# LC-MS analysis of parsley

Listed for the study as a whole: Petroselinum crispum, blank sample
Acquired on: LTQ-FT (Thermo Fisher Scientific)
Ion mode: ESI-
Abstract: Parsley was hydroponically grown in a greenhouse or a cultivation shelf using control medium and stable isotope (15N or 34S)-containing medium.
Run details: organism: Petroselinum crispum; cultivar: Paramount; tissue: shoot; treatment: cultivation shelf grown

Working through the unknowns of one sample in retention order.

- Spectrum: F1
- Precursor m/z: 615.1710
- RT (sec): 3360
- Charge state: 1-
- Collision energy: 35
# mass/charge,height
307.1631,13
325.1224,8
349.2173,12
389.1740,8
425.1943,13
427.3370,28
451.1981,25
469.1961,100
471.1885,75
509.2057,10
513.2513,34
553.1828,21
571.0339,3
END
Composition C30H31O14-; not identified further. A better scan would help confirm this. Some main peaks are unassigned, so the spectrum may be mixed.

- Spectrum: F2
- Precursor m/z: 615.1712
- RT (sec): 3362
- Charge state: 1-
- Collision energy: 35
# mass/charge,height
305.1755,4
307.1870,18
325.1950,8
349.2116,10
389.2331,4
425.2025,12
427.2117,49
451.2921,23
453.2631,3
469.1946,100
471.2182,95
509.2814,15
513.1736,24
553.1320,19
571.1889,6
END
Composition C30H31O14-; not identified further. A better scan would help confirm this. Some main peaks are unassigned, so the spectrum may be mixed.

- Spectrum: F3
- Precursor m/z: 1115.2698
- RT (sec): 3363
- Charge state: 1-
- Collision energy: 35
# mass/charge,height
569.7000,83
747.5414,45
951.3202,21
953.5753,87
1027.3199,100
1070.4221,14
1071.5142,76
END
Best ion formula, uncertain: C54H51O26-. A better scan would help confirm this. Some main peaks are unassigned, so the spectrum may be mixed.

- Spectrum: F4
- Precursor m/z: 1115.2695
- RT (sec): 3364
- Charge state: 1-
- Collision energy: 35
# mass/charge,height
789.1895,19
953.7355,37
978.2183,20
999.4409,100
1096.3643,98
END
Best ion formula, uncertain: C54H51O26-. A better scan would help confirm this. Some main peaks are unassigned, so the spectrum may be mixed.

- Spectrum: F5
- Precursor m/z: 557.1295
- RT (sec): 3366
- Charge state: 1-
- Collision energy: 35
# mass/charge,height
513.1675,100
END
Best ion formula, uncertain: C27H25O13-. A better scan would help confirm this. Some main peaks are unassigned, so the spectrum may be mixed.

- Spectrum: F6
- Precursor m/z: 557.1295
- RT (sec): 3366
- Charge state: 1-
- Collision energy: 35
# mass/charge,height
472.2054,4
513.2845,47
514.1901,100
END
Best ion formula, uncertain: C27H25O13-. A better scan would help confirm this. Some main peaks are unassigned, so the spectrum may be mixed.

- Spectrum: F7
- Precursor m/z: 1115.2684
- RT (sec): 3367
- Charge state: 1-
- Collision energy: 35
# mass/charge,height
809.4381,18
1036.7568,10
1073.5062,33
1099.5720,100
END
Best ion formula, uncertain: C54H51O26-. A better scan would help confirm this. Some main peaks are unassigned, so the spectrum may be mixed.

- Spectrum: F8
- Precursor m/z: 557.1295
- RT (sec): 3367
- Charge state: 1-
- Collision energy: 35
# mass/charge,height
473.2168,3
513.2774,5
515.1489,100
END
Best ion formula, uncertain: C27H25O13-. A better scan would help confirm this. Some main peaks are unassigned, so the spectrum may be mixed.

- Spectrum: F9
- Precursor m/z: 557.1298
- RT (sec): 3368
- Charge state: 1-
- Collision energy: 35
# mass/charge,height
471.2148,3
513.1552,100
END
Best ion formula, uncertain: C27H25O13-. A better scan would help confirm this. Some main peaks are unassigned, so the spectrum may be mixed.

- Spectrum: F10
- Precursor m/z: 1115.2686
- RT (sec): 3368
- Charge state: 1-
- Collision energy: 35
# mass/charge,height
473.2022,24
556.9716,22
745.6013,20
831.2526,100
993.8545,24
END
Best ion formula, uncertain: C54H51O26-. A better scan would help confirm this. (p = 0.83).
Peak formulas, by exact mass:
  473.2022: C22H33O11-
  831.2526: C43H43O17-

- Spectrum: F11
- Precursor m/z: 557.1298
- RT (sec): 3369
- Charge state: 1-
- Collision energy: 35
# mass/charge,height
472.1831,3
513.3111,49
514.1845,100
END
Best ion formula, uncertain: C27H25O13-. A better scan would help confirm this. Some main peaks are unassigned, so the spectrum may be mixed.

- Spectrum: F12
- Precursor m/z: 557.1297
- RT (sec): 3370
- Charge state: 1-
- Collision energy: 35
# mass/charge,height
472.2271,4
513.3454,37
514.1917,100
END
Best ion formula, uncertain: C27H25O13-. A better scan would help confirm this. Some main peaks are unassigned, so the spectrum may be mixed.

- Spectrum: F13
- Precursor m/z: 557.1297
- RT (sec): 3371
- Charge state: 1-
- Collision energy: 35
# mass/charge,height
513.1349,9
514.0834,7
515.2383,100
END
Best ion formula, uncertain: C27H25O13-. A better scan would help confirm this. Some main peaks are unassigned, so the spectrum may be mixed.

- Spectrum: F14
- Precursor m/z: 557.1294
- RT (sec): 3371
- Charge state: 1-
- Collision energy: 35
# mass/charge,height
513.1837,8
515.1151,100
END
Best ion formula, uncertain: C27H25O13-. A better scan would help confirm this.

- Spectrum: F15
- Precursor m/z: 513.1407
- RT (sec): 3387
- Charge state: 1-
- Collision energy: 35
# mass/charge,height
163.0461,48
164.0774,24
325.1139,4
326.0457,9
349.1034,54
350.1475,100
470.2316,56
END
Composition C26H25O11-; not identified further. A better scan would help confirm this. Some main peaks are unassigned, so the spectrum may be mixed.

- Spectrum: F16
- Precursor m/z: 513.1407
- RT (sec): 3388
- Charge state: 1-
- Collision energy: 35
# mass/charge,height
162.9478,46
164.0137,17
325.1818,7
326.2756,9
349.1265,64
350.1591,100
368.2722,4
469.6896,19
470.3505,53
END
Composition C26H25O11-; not identified further. A better scan would help confirm this. Some main peaks are unassigned, so the spectrum may be mixed.
